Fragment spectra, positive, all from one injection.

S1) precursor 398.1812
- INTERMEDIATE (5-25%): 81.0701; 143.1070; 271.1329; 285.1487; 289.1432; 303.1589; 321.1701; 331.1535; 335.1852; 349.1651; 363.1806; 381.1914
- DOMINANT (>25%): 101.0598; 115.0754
C19H28NO8+; most likely C19H24O8 as [M+NH4]+. No structure assigned. Observed at 505 s.
Peak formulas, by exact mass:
  81.0701 = C6H9+
  101.0598 = C5H9O2+
  115.0754 = C6H11O2+
  143.1070 = C8H15O2+
  271.1329 = C17H19O3+
  285.1487 = C18H21O3+
  289.1432 = C17H21O4+
  303.1589 = C18H23O4+ (CH5NO4 lost)
  321.1701 = C18H25O5+ (CH3NO3 lost)

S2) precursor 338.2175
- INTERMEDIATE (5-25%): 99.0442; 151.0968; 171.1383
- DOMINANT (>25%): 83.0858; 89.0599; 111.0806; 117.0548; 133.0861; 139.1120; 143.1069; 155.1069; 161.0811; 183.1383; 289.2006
C15H32NO7+; most likely C15H28O7 as [M+NH4]+. No structure assigned. Observed at 492 s.
Peak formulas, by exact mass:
  83.0858 = C6H11+
  89.0599 = C4H9O2+
  99.0442 = C5H7O2+
  111.0806 = C7H11O+
  117.0548 = C5H9O3+
  133.0861 = C6H13O3+
  139.1120 = C9H15O+
  143.1069 = C8H15O2+
  151.0968 = C6H15O4+
  155.1069 = C9H15O2+
  161.0811 = C7H13O4+
  171.1383 = C10H19O2+
  183.1383 = C11H19O2+

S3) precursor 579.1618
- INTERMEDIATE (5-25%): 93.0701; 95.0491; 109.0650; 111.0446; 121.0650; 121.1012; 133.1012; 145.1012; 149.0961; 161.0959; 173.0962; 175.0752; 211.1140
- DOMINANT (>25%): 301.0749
Tentative composition C36H30NaO2P2+. Another ion of the same compound would help confirm this. Observed at 504 s.

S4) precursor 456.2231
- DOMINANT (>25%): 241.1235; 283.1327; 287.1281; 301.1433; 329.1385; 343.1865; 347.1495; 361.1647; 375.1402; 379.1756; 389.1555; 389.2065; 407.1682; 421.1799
C22H34NO9+; most likely C22H30O9 as [M+NH4]+. No structure assigned. Observed at 499 s.
Peak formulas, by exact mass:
  241.1235 = C16H17O2+
  329.1385 = C19H21O5+
  347.1495 = C19H23O6+
  361.1647 = C20H25O6+ (C2H9NO3 lost)
  379.1756 = C20H27O7+ (C2H7NO2 lost)

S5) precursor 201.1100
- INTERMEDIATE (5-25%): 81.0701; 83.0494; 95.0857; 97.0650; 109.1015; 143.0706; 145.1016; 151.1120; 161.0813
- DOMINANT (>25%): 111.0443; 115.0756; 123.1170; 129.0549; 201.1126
C10H17O4+; most likely C10H16O4 as [M+H]+. No structure assigned. Observed at 492 s.
Peak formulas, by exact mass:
  81.0701 = C6H9+
  83.0494 = C5H7O+
  95.0857 = C7H11+
  97.0650 = C6H9O+
  109.1015 = C8H13+ (C2H4O4 lost)
  111.0443 = C6H7O2+ (C4H10O2 lost)
  115.0756 = C6H11O2+ (C4H6O2 lost)
  123.1170 = C9H15+ (CH2O4 lost)
  129.0549 = C6H9O3+ (C4H8O lost)
  143.0706 = C7H11O3+ (C3H6O lost)
  161.0813 = C7H13O4+ (C3H4 lost)
  201.1126 = C10H17O4+ precursor

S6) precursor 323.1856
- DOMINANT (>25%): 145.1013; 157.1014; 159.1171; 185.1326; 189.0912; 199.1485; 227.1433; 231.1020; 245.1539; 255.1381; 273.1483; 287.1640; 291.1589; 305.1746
C18H27O5+; most likely C18H26O5 as [M+H]+. No structure assigned. Observed at 476 s.
Peak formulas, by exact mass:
  145.1013 = C11H13+
  157.1014 = C12H13+
  159.1171 = C12H15+
  185.1326 = C14H17+
  189.0912 = C12H13O2+
  199.1485 = C15H19+
  227.1433 = C16H19O+ (C2H8O4 lost)
  245.1539 = C16H21O2+ (C2H6O3 lost)
  255.1381 = C17H19O2+ (CH8O3 lost)
  273.1483 = C17H21O3+ (CH6O2 lost)
  287.1640 = C18H23O3+ (2 H2O lost)
  291.1589 = C17H23O4+ (CH4O lost)
  305.1746 = C18H25O4+ (H2O lost)

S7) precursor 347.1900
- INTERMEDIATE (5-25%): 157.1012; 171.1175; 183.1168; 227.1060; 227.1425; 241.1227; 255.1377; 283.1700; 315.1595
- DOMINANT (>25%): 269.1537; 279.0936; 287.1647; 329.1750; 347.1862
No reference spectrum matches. Formula: undetermined. By mass alone: 171.1175 C13H15+, 157.1012 C12H13+. Observed at 503 s.

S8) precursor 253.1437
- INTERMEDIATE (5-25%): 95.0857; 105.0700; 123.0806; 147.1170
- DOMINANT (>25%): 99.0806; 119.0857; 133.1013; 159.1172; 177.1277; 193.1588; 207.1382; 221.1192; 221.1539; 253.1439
C14H21O4+; most likely C14H20O4 as [M+H]+. No structure assigned. Observed at 475 s.
Peak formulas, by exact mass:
  95.0857 = C7H11+
  99.0806 = C6H11O+
  105.0700 = C8H9+
  119.0857 = C9H11+
  123.0806 = C8H11O+
  133.1013 = C10H13+
  147.1170 = C11H15+
  159.1172 = C12H15+ (C2H6O4 lost)
  177.1277 = C12H17O+ (C2H4O3 lost)
  207.1382 = C13H19O2+ (CH2O2 lost)
  253.1439 = C14H21O4+ precursor

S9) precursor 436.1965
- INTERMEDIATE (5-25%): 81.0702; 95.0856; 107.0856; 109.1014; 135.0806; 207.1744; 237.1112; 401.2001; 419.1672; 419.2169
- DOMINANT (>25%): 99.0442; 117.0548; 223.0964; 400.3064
C22H30NO8+; most likely C22H26O8 as [M+NH4]+. No structure assigned. A better scan would help confirm this. Observed at 471 s.
Peak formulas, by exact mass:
  81.0702 = C6H9+
  95.0856 = C7H11+
  99.0442 = C5H7O2+
  107.0856 = C8H11+
  109.1014 = C8H13+
  117.0548 = C5H9O3+
  135.0806 = C9H11O+
  207.1744 = C14H23O+
  223.0964 = C12H15O4+
Chance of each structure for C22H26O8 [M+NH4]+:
  COC(=O)C(O)COc1ccc(C(C)(C)c2ccc(OCC(O)C(=O)O)cc2)cc1 (in silico): 0.13
  other: 0.87

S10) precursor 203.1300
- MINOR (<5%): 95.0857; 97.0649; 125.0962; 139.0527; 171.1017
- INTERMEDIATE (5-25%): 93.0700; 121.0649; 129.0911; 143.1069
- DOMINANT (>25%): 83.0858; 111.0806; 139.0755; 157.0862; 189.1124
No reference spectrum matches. Formula: undetermined. By mass alone: 157.0862 C8H13O3+, 83.0858 C6H11+. Observed at 492 s.

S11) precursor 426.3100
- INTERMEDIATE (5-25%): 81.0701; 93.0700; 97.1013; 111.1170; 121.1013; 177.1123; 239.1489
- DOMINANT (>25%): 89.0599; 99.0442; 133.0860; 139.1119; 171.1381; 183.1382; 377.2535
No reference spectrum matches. Formula: undetermined. By mass alone: 171.1381 C10H19O2+, 139.1119 C9H15O+, 133.0860 C6H13O3+, 121.1013 C9H13+, 111.1170 C8H15+, 99.0442 C5H7O2+, 97.1013 C7H13+, 93.0700 C7H9+, 89.0599 C4H9O2+, 81.0701 C6H9+. Often a marker: 133.0860 (polyethylene glycol unit), 89.0599 (polyethylene glycol unit); isomers are possible. Observed at 504 s.

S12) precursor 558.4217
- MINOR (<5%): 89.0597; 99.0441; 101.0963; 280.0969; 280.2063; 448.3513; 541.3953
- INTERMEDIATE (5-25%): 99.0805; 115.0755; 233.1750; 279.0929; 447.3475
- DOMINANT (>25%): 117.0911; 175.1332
Tentatively PPG (9), CC(O)COC(C)COC(C)COC(C)COC(C)COC(C)COC(C)COC(C)COC(C)CO (C27H56O10, [M+NH4]+). Observed at 505 s.
Peak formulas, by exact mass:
  99.0805 = C6H11O+
  115.0755 = C6H11O2+
  117.0911 = C6H13O2+
  175.1332 = C9H19O3+
  233.1750 = C12H25O4+
Chance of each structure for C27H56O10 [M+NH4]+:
  PPG (9), CC(O)COC(C)COC(C)COC(C)COC(C)COC(C)COC(C)COC(C)COC(C)CO: 0.65
  other: 0.35

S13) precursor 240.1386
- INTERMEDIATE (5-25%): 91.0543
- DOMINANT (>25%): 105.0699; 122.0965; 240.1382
Likely 2-phenyl-N-(2-phenylethyl)acetamide, O=C(Cc1ccccc1)NCCc1ccccc1 (C16H17NO, [M+H]+). Observed at 504 s.
Peak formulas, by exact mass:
  91.0543 = C7H7+ benzyl/tropylium
  105.0699 = C8H9+ (*CCc1ccccc1)
  122.0965 = C8H12N+ (*NCCc1ccccc1)
  240.1382 = C16H18NO+ precursor
Chance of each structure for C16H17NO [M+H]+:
  2-phenyl-N-(2-phenylethyl)acetamide, O=C(Cc1ccccc1)NCCc1ccccc1: 0.72
  other: 0.28

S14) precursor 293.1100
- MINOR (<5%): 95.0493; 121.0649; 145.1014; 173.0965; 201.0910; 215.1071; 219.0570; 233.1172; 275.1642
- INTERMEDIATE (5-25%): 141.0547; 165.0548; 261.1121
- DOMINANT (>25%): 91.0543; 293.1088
Tentative composition C19H18OP+. A better scan would help confirm this. Observed at 511 s.

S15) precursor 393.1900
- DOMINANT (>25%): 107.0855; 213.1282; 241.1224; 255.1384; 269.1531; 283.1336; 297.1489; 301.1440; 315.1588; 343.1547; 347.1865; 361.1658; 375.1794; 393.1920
C21H29O7+; most likely C21H28O7 as [M+H]+. No structure assigned. Observed at 477 s.
Peak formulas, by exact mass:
  107.0855 = C8H11+
  213.1282 = C15H17O+
  241.1224 = C16H17O2+
  255.1384 = C17H19O2+
  269.1531 = C18H21O2+
  283.1336 = C18H19O3+
  297.1489 = C19H21O3+ (C2H8O4 lost)
  301.1440 = C18H21O4+ (C3H8O3 lost)
  315.1588 = C19H23O4+ (C2H6O3 lost)
  343.1547 = C20H23O5+ (CH6O2 lost)
  347.1865 = C20H27O5+ (CH2O2 lost)
  361.1658 = C20H25O6+ (CH4O lost)
  375.1794 = C21H27O6+ (H2O lost)
  393.1920 = C21H29O7+ precursor

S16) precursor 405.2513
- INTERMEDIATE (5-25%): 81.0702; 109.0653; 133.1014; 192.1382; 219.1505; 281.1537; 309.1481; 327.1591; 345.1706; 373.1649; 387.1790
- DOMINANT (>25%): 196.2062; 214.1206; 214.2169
Composition C24H34N2NaO2+; not identified further. A better scan would help confirm this. Observed at 469 s.
Peak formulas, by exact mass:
  81.0702 = C6H9+
  109.0653 = C7H9O+
  133.1014 = C10H13+
  192.1382 = C12H18NO+
  196.2062 = C13H26N+
  214.1206 = C12H17NNaO+
  214.2169 = C13H28NO+
  281.1537 = C19H21O2+

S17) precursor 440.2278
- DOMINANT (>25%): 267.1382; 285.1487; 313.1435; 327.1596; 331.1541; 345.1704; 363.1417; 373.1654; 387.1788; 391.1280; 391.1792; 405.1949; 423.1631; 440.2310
Composition C22H34NO8+; not identified further. Observed at 471 s.
Peak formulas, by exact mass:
  313.1435 = C19H21O4+
  327.1596 = C20H23O4+
  331.1541 = C19H23O5+
  345.1704 = C20H25O5+ (C2H9NO3 lost)
  373.1654 = C21H25O6+ (CH9NO2 lost)
  440.2310 = C22H34NO8+ precursor

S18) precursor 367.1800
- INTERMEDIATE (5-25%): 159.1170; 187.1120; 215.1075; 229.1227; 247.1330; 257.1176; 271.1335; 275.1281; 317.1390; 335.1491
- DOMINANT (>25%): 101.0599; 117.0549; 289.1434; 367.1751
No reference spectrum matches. Formula: undetermined. By mass alone: 159.1170 C12H15+, 117.0549 C5H9O3+, 101.0599 C5H9O2+. Observed at 474 s.

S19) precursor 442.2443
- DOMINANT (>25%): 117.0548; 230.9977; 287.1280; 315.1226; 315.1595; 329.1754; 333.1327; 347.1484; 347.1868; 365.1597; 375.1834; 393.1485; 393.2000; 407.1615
Composition C22H36NO8+; not identified further. A better scan would help confirm this. Observed at 500 s.

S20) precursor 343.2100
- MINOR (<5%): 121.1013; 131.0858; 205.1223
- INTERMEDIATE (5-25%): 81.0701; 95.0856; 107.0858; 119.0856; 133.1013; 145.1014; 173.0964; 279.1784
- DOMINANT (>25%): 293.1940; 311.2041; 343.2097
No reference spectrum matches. Formula: undetermined. By mass alone: 145.1014 C11H13+, 133.1013 C10H13+, 131.0858 C10H11+, 121.1013 C9H13+, 119.0856 C9H11+, 107.0858 C8H11+, 95.0856 C7H11+, 81.0701 C6H9+. Observed at 508 s.

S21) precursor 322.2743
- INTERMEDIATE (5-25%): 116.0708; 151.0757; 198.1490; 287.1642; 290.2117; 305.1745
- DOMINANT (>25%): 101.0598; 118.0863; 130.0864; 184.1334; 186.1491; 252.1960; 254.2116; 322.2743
C20H36NO2+; most likely C20H35NO2 as [M+H]+. No structure assigned. Observed at 481 s.
Peak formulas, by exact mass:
  101.0598 = C5H9O2+
  116.0708 = C5H10NO2+
  118.0863 = C5H12NO2+
  130.0864 = C6H12NO2+
  151.0757 = C9H11O2+
  184.1334 = C10H18NO2+
  186.1491 = C10H20NO2+
  198.1490 = C11H20NO2+
  252.1960 = C15H26NO2+ (C5H10 lost)
  254.2116 = C15H28NO2+ (C5H8 lost)
  322.2743 = C20H36NO2+ precursor

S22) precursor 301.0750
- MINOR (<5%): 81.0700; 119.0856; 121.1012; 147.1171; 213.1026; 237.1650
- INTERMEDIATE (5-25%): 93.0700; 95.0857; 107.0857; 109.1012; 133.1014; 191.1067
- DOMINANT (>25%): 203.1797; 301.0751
Tentative composition C18H15NaOP+. Another ion of the same compound would help confirm this. Observed at 503 s.

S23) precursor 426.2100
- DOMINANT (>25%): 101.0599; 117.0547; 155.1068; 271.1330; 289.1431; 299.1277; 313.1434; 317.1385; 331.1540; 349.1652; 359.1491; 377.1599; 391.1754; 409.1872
Composition C19H33NNaO8+; not identified further. Another ion of the same compound would help confirm this. Observed at 474 s.
Peak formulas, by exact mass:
  101.0599 = C5H9O2+
  117.0547 = C5H9O3+
  155.1068 = C9H15O2+
  271.1330 = C17H19O3+
  289.1431 = C17H21O4+
  299.1277 = C18H19O4+
  317.1385 = C18H21O5+
  331.1540 = C19H23O5+ (H10NNaO3 lost)
  349.1652 = C19H25O6+ (H8NNaO2 lost)

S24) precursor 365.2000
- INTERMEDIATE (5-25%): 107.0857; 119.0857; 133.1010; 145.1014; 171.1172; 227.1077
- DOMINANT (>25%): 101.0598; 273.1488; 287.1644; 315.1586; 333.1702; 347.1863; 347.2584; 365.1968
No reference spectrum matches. Formula: undetermined. By mass alone: 171.1172 C13H15+, 145.1014 C11H13+, 133.1010 C10H13+, 119.0857 C9H11+, 107.0857 C8H11+, 101.0598 C5H9O2+. Observed at 505 s.

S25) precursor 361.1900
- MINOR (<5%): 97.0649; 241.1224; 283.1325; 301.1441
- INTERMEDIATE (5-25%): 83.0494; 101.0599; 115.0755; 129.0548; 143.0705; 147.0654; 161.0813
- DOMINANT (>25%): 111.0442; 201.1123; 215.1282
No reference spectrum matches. Formula: undetermined. By mass alone: 161.0813 C7H13O4+, 147.0654 C6H11O4+, 143.0705 C7H11O3+, 129.0548 C6H9O3+, 115.0755 C6H11O2+, 111.0442 C6H7O2+, 101.0599 C5H9O2+, 83.0494 C5H7O+. Observed at 488 s.

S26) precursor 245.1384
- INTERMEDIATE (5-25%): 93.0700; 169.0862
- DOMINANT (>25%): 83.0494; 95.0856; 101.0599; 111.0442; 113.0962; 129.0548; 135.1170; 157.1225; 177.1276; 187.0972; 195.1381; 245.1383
Tentative composition C12H21O5+. Observed at 487 s.
Peak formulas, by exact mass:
  83.0494 = C5H7O+
  93.0700 = C7H9+
  95.0856 = C7H11+
  101.0599 = C5H9O2+
  111.0442 = C6H7O2+
  113.0962 = C7H13O+
  129.0548 = C6H9O3+
  135.1170 = C10H15+
  157.1225 = C9H17O2+ (C3H4O3 lost)
  169.0862 = C9H13O3+ (C3H8O2 lost)
  187.0972 = C9H15O4+ (C3H6O lost)
  245.1383 = C12H21O5+ precursor

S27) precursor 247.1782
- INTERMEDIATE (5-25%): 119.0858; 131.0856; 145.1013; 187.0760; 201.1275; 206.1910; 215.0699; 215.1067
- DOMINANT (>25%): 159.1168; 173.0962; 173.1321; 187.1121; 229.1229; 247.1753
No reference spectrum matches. Formula: undetermined. By mass alone: 173.1321 C13H17+. Observed at 510 s.

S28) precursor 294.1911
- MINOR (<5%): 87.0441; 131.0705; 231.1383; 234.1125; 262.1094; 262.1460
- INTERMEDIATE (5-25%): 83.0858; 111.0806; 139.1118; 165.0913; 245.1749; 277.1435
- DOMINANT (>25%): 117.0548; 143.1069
C13H28NO6+; most likely C13H24O6 as [M+NH4]+. No structure assigned. Observed at 475 s.
Peak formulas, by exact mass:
  83.0858 = C6H11+
  111.0806 = C7H11O+
  117.0548 = C5H9O3+
  139.1118 = C9H15O+
  143.1069 = C8H15O2+
  165.0913 = C10H13O2+

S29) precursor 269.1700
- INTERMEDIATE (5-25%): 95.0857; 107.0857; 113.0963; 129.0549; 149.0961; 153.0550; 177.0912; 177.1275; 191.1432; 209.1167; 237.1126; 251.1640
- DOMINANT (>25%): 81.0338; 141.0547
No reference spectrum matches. Formula: undetermined. By mass alone: 149.0961 C10H13O+, 113.0963 C7H13O+, 107.0857 C8H11+, 95.0857 C7H11+, 81.0338 C5H5O+. Observed at 470 s.

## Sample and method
Source given for the study: environmental samples
Acquired on: Q Exactive
Extract: solid-phase extraction (PPL)
Setting: coral reef, Moorea
Material: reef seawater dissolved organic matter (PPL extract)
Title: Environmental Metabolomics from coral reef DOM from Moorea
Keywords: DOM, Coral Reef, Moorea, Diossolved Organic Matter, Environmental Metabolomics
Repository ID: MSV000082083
